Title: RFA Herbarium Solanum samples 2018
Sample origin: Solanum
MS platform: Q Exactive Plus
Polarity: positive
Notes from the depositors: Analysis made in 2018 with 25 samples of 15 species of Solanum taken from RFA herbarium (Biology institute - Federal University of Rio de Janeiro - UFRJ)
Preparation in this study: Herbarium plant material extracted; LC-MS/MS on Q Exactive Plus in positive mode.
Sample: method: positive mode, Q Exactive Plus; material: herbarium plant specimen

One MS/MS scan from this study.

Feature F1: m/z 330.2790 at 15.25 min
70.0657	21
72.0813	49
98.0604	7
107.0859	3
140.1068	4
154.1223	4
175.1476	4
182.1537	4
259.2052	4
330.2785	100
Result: A weak lead: FA 18:4 amide of pyrrolidine, C22H35NO, [M+H]+. Estimated probability 0.54.
Peak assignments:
  330.2785 precursor
  259.2052 C18H27O+ (loss of C4H9N)
  182.1537 C11H20NO+ (loss of C11H16)
  175.1476 C13H19+ (loss of C9H17NO)
  154.1223 C9H16NO+ (loss of C13H20)
  140.1068 C8H14NO+ (loss of C14H22)
  107.0859 C8H11+
  98.0604 C5H8NO+
  72.0813 C4H10N+
  70.0657 C4H8N+
